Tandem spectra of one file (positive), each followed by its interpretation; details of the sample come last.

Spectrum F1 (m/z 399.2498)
83.0861	287	C6H11+
97.1017	118	C7H13+
98.9846	204	H4O4P+
101.0965	265	C6H13O+
139.1118	220	C9H15O+
140.1151	141
143.0105	180	C2H8O5P+
171.1380	254	C10H19O2+
172.1413	220
199.0730	999	C6H16O5P+
296.2946	255
299.1619	333	C12H28O6P+
350.2049	126
399.2520	148	C18H40O7P+ precursor
Call: [M+H]+ of C18H39O7P, probably Tri(butoxyethyl)phosphate, CCCCOCCOP(=O)(OCCOCCCC)OCCOCCCC. Confidence 0.84. Retention time: 10.3 min.
Chance of each structure for C18H39O7P [M+H]+: Tri(butoxyethyl)phosphate, CCCCOCCOP(=O)(OCCOCCCC)OCCOCCCC (0.84); something else (0.16)

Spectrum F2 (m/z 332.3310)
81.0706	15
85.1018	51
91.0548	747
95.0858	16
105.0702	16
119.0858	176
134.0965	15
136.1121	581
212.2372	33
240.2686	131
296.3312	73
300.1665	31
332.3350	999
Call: Candidate ion formulas, none certain: C23H42N+ 0.86. If C23H42N+: assigned ions: 240.2686 C16H34N+, 212.2372 C14H30N+, 136.1121 C9H14N+, 119.0858 C9H11+, 91.0548 C7H7+, 85.1018 C6H13+. Retention time: 10.3 min.

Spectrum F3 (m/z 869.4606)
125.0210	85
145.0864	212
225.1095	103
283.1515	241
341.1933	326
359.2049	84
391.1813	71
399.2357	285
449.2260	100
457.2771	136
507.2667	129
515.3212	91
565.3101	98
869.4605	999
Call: By mass alone: 145.0864 C7H13O3+. Retention time: 10.4 min.

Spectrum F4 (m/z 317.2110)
95.0860	381	C7H11+
107.0858	329	C8H11+
109.1015	321	C8H13+
119.0858	326	C9H11+
197.1326	321	C15H17+
225.1277	324
239.1431	318	C17H19O+ loss of C3H10O2
243.1382	394	C16H19O2+ loss of C4H10O
257.1537	551	C17H21O2+ loss of C3H8O
257.1900	411	C18H25O+ loss of C2H4O2
285.1487	780
285.1848	602	C19H25O2+ loss of CH4O
299.2005	435
317.2109	999	C20H29O3+ precursor
Call: The ion is C20H29O3+. Confidence 1.00. Retention time: 10.4 min.

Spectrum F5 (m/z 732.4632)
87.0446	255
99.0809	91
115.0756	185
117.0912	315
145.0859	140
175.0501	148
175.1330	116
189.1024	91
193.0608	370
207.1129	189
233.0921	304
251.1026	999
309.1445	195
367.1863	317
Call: By mass alone: 145.0859 C7H13O3+, 117.0912 C6H13O2+, 115.0756 C6H11O2+, 99.0809 C6H11O+, 87.0446 C4H7O2+. Retention time: 10.4 min.

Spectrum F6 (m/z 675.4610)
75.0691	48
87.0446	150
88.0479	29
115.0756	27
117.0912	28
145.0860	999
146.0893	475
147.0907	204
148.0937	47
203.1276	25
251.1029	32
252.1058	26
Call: By mass alone: 145.0860 C7H13O3+, 87.0446 C4H7O2+. Retention time: 10.4 min.

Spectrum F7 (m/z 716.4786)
87.0446	102	C4H7O2+
115.0756	22
117.0913	27
131.0704	150	C6H11O3+
145.0860	999	C7H13O3+
203.1275	25
Call: Ion C34H70NO14+, likely [M+NH4]+ of C34H66O14; structure open. Confidence 0.87. Retention time: 10.4 min.

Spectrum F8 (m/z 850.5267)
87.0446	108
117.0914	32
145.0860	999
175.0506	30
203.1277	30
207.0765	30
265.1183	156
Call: By mass alone: 145.0860 C7H13O3+, 87.0446 C4H7O2+. Retention time: 10.5 min.

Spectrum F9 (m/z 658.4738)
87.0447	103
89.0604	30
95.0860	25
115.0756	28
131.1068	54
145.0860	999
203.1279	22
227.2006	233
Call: By mass alone: 145.0860 C7H13O3+, 131.1068 C7H15O2+, 87.0447 C4H7O2+. Candidate ion formulas, none certain: C32H68NO12+ 0.24. Retention time: 10.5 min.

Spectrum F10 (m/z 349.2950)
81.0705	244	C6H9+
85.1018	812	C6H13+
89.0603	999
95.0861	308	C7H11+
107.0859	226	C8H11+
109.1015	268	C8H13+
117.0549	295	C5H9O3+
119.0858	235	C9H11+
121.1014	239	C9H13+
133.1014	224	C10H13+
271.2060	226
289.2166	251
299.2002	381
317.2090	409
Call: [M+H]+ of C19H40O5; a weak lead is 2-[2-[2-(2-undecoxyethoxy)ethoxy]ethoxy]ethanol, CCCCCCCCCCCOCCOCCOCCOCCO or something close to it. A better scan would help confirm this. Confidence 0.50. Retention time: 10.5 min.

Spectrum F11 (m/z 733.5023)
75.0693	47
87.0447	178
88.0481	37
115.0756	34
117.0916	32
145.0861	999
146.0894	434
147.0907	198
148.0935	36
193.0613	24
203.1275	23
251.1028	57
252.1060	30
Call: By mass alone: 145.0861 C7H13O3+, 87.0447 C4H7O2+. Retention time: 10.6 min.

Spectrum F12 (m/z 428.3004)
87.0446	937	C4H7O2+
95.0860	285	C7H11+
103.0394	449	C4H7O3+
107.0859	257	C8H11+
109.1016	354	C8H13+
117.0549	999	C5H9O3+
121.0651	363	C8H9O+
133.0650	283	C9H9O+
135.0806	515	C9H11O+
147.0805	310	C10H11O+
149.0961	317	C10H13O+
153.0910	260	C9H13O2+
161.0959	330	C11H13O+
221.1170	472	C13H17O3+
Call: Ion C23H42NO6+, likely [M+NH4]+ of C23H38O6; structure open. Confidence 0.85. Retention time: 10.6 min.

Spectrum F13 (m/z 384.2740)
95.0860	253	C7H11+
103.0394	260	C4H7O3+
117.0549	999	C5H9O3+
121.1014	263	C9H13+
133.0649	457	C9H9O+
135.0806	239	C9H11O+
147.0804	288	C10H11O+
149.0962	625	C10H13O+
177.0911	605	C11H13O2+
275.2002	327
285.1847	261
303.1953	275
317.2115	241	C20H29O3+ loss of CH9NO2
335.2225	385	C20H31O4+ loss of CH7NO
Call: Ion C21H38NO5+, likely [M+NH4]+ of C21H34O5; structure open. Confidence 0.85. Retention time: 10.6 min.

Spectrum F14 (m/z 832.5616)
87.0447	119	C4H7O2+
115.0756	32
117.0913	48	C6H13O2+
131.0704	131	C6H11O3+
145.0860	999	C7H13O3+
175.1330	21
203.1277	23
Call: Best ion formula, uncertain: C40H82NO16+. Confidence 0.55. Retention time: 10.6 min.

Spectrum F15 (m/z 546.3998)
85.1018	210	C6H13+
87.0446	145	C4H7O2+
89.0603	999
121.0650	429	C8H9O+
133.0861	662
145.0862	207	C7H13O3+
147.0805	149	C10H11O+
165.0911	274	C10H13O2+
177.1125	162
209.1168	123
247.2056	260	C17H27O+
291.2318	348	C19H31O2+
403.2328	187	C20H35O8+
529.3763	117	C29H53O8+ loss of NH3
Call: [M+NH4]+ of C29H52O8; a weak lead is CCCCCCCCCc1ccc(OCCOCCOCCOCCOCCOCCOCCO)cc1 or something close to it. Confidence 0.52. Retention time: 10.6 min.
Chance of each structure for C29H52O8 [M+NH4]+: CCCCCCCCCc1ccc(OCCOCCOCCOCCOCCOCCOCCO)cc1 (0.23); CCCCCCC(C)(C)c1ccc(OCCOCCOCCOCCOCCOCCOCCO)cc1 (0.11); CCCCCCCCCc1ccccc1OCCOCCOCCOCCOCCOCCOCCO (0.05); CCC(C)CCC(CC)c1ccc(OCCOCCOCCOCCOCCOCCOCCO)cc1 (0.04); something else (0.57)

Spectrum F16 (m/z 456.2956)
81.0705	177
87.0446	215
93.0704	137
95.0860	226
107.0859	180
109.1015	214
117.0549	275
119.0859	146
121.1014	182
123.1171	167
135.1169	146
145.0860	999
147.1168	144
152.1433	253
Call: Candidate ion formulas, none certain: C24H42NO7+ 0.75. If C24H42NO7+: fragments: 152.1433 C10H18N+, 147.1168 C11H15+, 145.0860 C7H13O3+, 135.1169 C10H15+, 123.1171 C9H15+, 121.1014 C9H13+, 119.0859 C9H11+, 117.0549 C5H9O3+, 109.1015 C8H13+, 107.0859 C8H11+, 95.0860 C7H11+, 93.0704 C7H9+, 87.0446 C4H7O2+, 81.0705 C6H9+. Retention time: 10.6 min.

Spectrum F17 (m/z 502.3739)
85.1018	224	C6H13+
87.0446	96	C4H7O2+
89.0603	999
93.0704	112	C7H9+
121.0650	598	C8H9O+
133.0860	664
147.0804	160	C10H11O+
165.0911	449	C10H13O2+
177.1124	159
209.1171	186	C12H17O3+
247.2056	246	C17H27O+
291.2318	369
359.2065	437
485.3478	198	C27H49O7+ loss of NH3
Call: [M+NH4]+ of C27H48O7; a weak lead is CCCCCCCCCc1ccc(OCCOCCOCCOCCOCCOCCO)cc1 or something close to it. Confidence 0.51. Retention time: 10.6 min.
Chance of each structure for C27H48O7 [M+NH4]+: CCCCCCC(C)(C)c1ccc(OCCOCCOCCOCCOCCOCCO)cc1 (0.21); CCCCCCCCCc1ccc(OCCOCCOCCOCCOCCOCCO)cc1 (0.14); something else (0.65)

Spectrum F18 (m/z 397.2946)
81.0705	248	C6H9+
85.1018	235	C6H13+
89.0603	483
93.0704	370	C7H9+
95.0860	383	C7H11+
107.0859	296	C8H11+
109.1015	342	C8H13+
119.0857	239	C9H11+
121.0650	999	C8H9O+
121.1014	270	C9H13+
123.1171	208	C9H15+
133.1013	242	C10H13+
165.0911	514	C10H13O2+
271.1534	344
Call: Ion C23H41O5+, likely [M+H]+ of C23H40O5; structure open. Confidence 0.83. Retention time: 10.6 min.
Chance of each structure for C23H40O5 [M+H]+: nonoxynol 4, CCCCCCCCCc1ccc(OCCOCCOCCOCCO)cc1 (0.21); something else (0.79)

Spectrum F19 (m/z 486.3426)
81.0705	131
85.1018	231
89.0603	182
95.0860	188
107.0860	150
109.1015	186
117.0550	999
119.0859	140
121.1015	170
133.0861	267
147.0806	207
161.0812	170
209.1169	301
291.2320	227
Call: By mass alone: 161.0812 C7H13O4+, 147.0806 C10H11O+, 133.0861 C6H13O3+, 121.1015 C9H13+, 119.0859 C9H11+, 117.0550 C5H9O3+, 109.1015 C8H13+, 107.0860 C8H11+, 95.0860 C7H11+, 89.0603 C4H9O2+, 85.1018 C6H13+, 81.0705 C6H9+. Commonly read as 133.0861 (polyethylene glycol unit), 89.0603 (polyethylene glycol unit), though other structures fit. Retention time: 10.7 min.

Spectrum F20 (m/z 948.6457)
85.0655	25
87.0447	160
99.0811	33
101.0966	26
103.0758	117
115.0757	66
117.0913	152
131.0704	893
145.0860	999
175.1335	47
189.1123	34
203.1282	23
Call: By mass alone: 145.0860 C7H13O3+, 131.0704 C6H11O3+, 117.0913 C6H13O2+, 115.0757 C6H11O2+, 103.0758 C5H11O2+, 87.0447 C4H7O2+. Retention time: 10.7 min.

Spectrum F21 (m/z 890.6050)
87.0447	121	C4H7O2+
99.0810	21
103.0757	49	C5H11O2+
115.0756	56	C6H11O2+
117.0913	77	C6H13O2+
131.0705	379	C6H11O3+
145.0860	999	C7H13O3+
175.1332	38
203.1280	29
Call: Best ion formula, uncertain: C43H88NO17+. Confidence 0.58. Retention time: 10.7 min.

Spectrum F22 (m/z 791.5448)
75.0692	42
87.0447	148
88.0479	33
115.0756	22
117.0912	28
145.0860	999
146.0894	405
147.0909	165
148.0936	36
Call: By mass alone: 145.0860 C7H13O3+, 87.0447 C4H7O2+. Retention time: 10.7 min.

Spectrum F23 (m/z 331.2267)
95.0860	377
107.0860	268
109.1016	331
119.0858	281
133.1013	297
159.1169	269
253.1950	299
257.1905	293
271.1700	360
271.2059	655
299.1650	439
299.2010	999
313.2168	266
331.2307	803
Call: Neutral losses: H2O to 313.2168, CH4O to 299.2010, C2H4O2 to 271.2059. By mass alone: 159.1169 C12H15+, 133.1013 C10H13+, 119.0858 C9H11+, 109.1016 C8H13+, 107.0860 C8H11+, 95.0860 C7H11+. Retention time: 10.7 min.

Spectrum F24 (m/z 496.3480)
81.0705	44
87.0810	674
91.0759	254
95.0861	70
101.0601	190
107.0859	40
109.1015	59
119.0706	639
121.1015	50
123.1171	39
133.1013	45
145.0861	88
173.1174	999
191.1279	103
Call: Candidate ion formulas, none certain: C24H50NO9+ 0.84. If right, neutral C24H46O9, [M+NH4]+. If C24H50NO9+: fragment formulas: 191.1279 C9H19O4+, 173.1174 C9H17O3+, 145.0861 C7H13O3+, 133.1013 C10H13+, 121.1015 C9H13+, 119.0706 C5H11O3+, 109.1015 C8H13+, 107.0859 C8H11+, 101.0601 C5H9O2+, 95.0861 C7H11+, 91.0759 C4H11O2+, 87.0810 C5H11O+, 81.0705 C6H9+. Retention time: 10.7 min.

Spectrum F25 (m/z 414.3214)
85.1018	183	C6H13+
89.0603	544
93.0704	169	C7H9+
95.0860	154	C7H11+
121.0650	839	C8H9O+
133.0860	272
165.0910	546	C10H13O2+
271.1538	999
273.1849	258
287.2010	202
305.2123	225
315.1953	200
333.2056	176
383.2337	157
Call: The ion is C23H44NO5+. Confidence 0.96. Retention time: 10.7 min.

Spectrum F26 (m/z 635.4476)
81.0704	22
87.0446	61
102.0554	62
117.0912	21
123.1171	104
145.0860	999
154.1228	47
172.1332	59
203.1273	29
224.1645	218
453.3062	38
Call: By mass alone: 172.1332 C9H18NO2+, 145.0860 C7H13O3+, 123.1171 C9H15+, 102.0554 C4H8NO2+, 87.0446 C4H7O2+. Retention time: 10.8 min.

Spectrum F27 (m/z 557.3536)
85.1017	64	C6H13+
87.0446	162	C4H7O2+
89.0602	371	C4H9O2+
90.0636	58
117.0912	64	C6H13O2+
133.0860	190	C6H13O3+
134.0894	52
145.0860	999	C7H13O3+
146.0893	59
177.1123	53	C8H17O4+
193.0610	32
203.1272	22
251.1027	53
540.4188	26
Call: Best ion formula, uncertain: C26H53O12+. Confidence 0.57. Retention time: 10.8 min.

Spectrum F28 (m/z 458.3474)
85.1017	229	C6H13+
89.0602	854
93.0703	197	C7H9+
95.0859	200	C7H11+
107.0860	162	C8H11+
109.1014	176	C8H13+
121.0650	927	C8H9O+
133.0860	701
165.0910	560	C10H13O2+
209.1169	210	C12H17O3+
247.2059	173	C17H27O+
291.2317	190
315.1801	999
441.3211	235
Call: The ion is C25H48NO6+. Likely class: Benzene and substituted derivatives. Confidence 1.00. Retention time: 10.8 min.

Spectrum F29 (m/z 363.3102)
81.0705	32
85.1018	189	C6H13+
89.0603	999
95.0861	41	C7H11+
97.1017	41	C7H13+
107.0707	49	C4H11O3+
133.0860	330
151.0966	51	C6H15O4+
177.1122	55
195.1228	158	C8H19O5+
251.0467	37
313.2156	41
331.2255	37
363.3094	38	C20H43O5+ precursor
Call: [M+H]+ of C20H42O5; a weak lead is 3,6,9,12-Tetraoxatetracosan-1-ol, CCCCCCCCCCCCOCCOCCOCCOCCO or something close to it. Likely class: Organooxygen compounds. Confidence 0.58. Retention time: 10.8 min.
Chance of each structure for C20H42O5 [M+H]+: 3,6,9,12-Tetraoxatetracosan-1-ol, CCCCCCCCCCCCOCCOCCOCCOCCO (0.30); 2-[2-[2-[2-(3-methylundecoxy)ethoxy]ethoxy]ethoxy]ethanol, CCCCCCCCC(C)CCOCCOCCOCCOCCO (0.03); something else (0.67)

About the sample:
Source given for the study: environmental samples
MS platform: Q Exactive
Preparation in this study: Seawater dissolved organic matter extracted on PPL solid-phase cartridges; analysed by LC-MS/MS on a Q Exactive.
Sample: setting: coastal survey (MBHUI); material: seawater dissolved organic matter (PPL extract); extract: PPL solid phase extraction
Study: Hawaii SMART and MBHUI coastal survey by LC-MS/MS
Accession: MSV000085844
